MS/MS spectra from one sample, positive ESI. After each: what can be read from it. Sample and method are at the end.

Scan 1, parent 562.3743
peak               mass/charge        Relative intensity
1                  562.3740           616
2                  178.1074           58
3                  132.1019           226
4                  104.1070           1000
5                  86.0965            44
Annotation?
[M+H]+ of C32H51NO7; a weak lead is LDGCC 22:6, CCC=CCC=CCC=CCC=CCC=CCC=CCCC(=O)OCC(O)COC(OCC[N+](C)(C)C)C(=O)[O-] or something close to it. Class: Glycerolipids. Eluted at 10.0 min.
Structure candidates for C32H51NO7 [M+H]+, most likely first: LDGCC 22:6, CCC=CCC=CCC=CCC=CCC=CCC=CCCC(=O)OCC(O)COC(OCC[N+](C)(C)C)C(=O)[O-] 0.66 | CCC=CCC=CCC=CCC=CCC=CCC=CCCC(=O)OC(CO)COC(OCC[N+](C)(C)C)C(=O)[O-] (in silico) 0.03 | none of these 0.31
Peaks: 562.3740 C32H52NO7+ (precursor) | 178.1074 C7H16NO4+ | 132.1019 C6H14NO2+ | 104.1070 C5H14NO+ | 86.0965 C5H12N+

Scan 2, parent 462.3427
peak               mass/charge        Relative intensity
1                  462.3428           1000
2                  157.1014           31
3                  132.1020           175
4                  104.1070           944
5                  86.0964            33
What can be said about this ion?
[M+H]+ of C24H47NO7; a weak lead is LDGCC 14:0, CCCCCCCCCCCCCC(=O)OCC(O)COC(OCC[N+](C)(C)C)C(=O)[O-] or something close to it. Eluted at 9.9 min.
Structure candidates for C24H47NO7 [M+H]+, most likely first: LDGCC 14:0, CCCCCCCCCCCCCC(=O)OCC(O)COC(OCC[N+](C)(C)C)C(=O)[O-] 0.63 | none of these 0.37
Peaks: 462.3428 C24H48NO7+ (precursor) | 132.1020 C6H14NO2+ | 104.1070 C5H14NO+

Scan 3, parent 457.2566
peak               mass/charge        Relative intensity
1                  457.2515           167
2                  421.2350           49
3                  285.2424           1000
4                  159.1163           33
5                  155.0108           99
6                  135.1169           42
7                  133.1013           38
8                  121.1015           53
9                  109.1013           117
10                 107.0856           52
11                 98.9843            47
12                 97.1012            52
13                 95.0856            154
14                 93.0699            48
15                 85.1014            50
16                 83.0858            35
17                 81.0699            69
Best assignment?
Probably LPG 14:0, C20H41O9P, as [M+H]+. Eluted at 9.9 min.
Peaks: 457.2515 C20H42O9P+ (precursor) | 421.2350 C20H38O7P+ loss of 2 H2O | 285.2424 C17H33O3+ | 155.0108 C3H8O5P+ | 135.1169 C10H15+ | 109.1013 C8H13+ | 107.0856 C8H11+ | 98.9843 H4O4P+ | 97.1012 C7H13+ | 95.0856 C7H11+ | 93.0699 C7H9+ | 85.1014 C6H13+ | 81.0699 C6H9+

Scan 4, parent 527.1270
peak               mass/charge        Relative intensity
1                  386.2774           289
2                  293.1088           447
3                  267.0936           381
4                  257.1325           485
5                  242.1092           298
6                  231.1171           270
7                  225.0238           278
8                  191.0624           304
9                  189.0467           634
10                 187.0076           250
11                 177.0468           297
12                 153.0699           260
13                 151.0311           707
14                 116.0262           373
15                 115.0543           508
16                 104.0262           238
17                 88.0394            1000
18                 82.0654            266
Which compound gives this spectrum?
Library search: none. Formula: undetermined. By mass alone: 115.0543 C9H7+, 88.0394 C3H6NO2+, 82.0654 C5H8N+. Eluted at 9.9 min.

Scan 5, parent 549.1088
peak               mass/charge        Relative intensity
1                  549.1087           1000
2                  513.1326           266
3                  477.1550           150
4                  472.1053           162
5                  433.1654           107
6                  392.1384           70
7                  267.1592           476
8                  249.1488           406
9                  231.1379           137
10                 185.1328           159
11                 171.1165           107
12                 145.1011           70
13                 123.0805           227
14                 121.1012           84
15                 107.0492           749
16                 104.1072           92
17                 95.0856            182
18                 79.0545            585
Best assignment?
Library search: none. Formula: undetermined. Neutral losses: HCl to 513.1326. By mass alone: 171.1165 C13H15+, 145.1011 C11H13+, 123.0805 C8H11O+, 107.0492 C7H7O+, 104.1072 C5H14NO+, 95.0856 C7H11+, 79.0545 C6H7+. Eluted at 9.9 min.

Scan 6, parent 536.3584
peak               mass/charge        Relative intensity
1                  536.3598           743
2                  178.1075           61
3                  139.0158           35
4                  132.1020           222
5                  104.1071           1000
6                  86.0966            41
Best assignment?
[M+H]+ of C30H49NO7; probably LDGCC 20:5, CCC=CCC=CCC=CCC=CCC=CCCCC(=O)OCC(O)COC(OCC[N+](C)(C)C)C(=O)[O-] or a near isomer. This scan alone may not settle the call. Eluted at 9.8 min.
Structure candidates for C30H49NO7 [M+H]+, most likely first: LDGCC 20:5, CCC=CCC=CCC=CCC=CCC=CCCCC(=O)OCC(O)COC(OCC[N+](C)(C)C)C(=O)[O-] 0.22 | none of these 0.78
Peaks: 536.3598 C30H50NO7+ (precursor) | 178.1075 C7H16NO4+ | 132.1020 C6H14NO2+ | 104.1071 C5H14NO+ | 86.0966 C5H12N+

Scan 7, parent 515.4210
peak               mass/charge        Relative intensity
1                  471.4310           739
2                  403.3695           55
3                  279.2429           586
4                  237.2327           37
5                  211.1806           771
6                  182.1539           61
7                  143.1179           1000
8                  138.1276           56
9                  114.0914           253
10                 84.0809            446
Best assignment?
Likely formula C32H54N2O3 ([M+H]+, ion C32H55N2O3+). Eluted at 9.9 min.
Peaks: 471.4310 C31H55N2O+ loss of CO2 | 403.3695 C26H47N2O+ | 279.2429 C17H31N2O+ | 211.1806 C12H23N2O+ | 182.1539 C11H20NO+ | 143.1179 C7H15N2O+ | 138.1276 C9H16N+ | 114.0914 C6H12NO+ | 84.0809 C5H10N+

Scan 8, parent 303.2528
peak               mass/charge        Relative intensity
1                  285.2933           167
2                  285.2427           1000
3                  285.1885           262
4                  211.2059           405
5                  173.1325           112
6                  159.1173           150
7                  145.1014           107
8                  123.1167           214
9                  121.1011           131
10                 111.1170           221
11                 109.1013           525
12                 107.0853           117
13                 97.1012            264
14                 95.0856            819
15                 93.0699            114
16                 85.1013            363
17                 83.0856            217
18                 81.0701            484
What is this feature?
A weak lead: MG 14:0, C17H34O4, [M+H]+. Eluted at 10.0 min.
Peaks: 285.2427 C17H33O3+ loss of H2O | 211.2059 C14H27O+ loss of C3H8O3 | 159.1173 C12H15+ | 145.1014 C11H13+ | 123.1167 C9H15+ | 111.1170 C8H15+ | 109.1013 C8H13+ | 107.0853 C8H11+ | 97.1012 C7H13+ | 95.0856 C7H11+ | 93.0699 C7H9+ | 85.1013 C6H13+ | 83.0856 C6H11+ | 81.0701 C6H9+

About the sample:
Source given for the study: environmental samples
Instrument: Q Exactive
Method: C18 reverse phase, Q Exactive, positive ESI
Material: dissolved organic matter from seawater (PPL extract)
Extract: solid phase extraction (PPL), methanol
Dataset: Lab ETNP 2017 and 2018
Tags: DOM, marine metabolomes
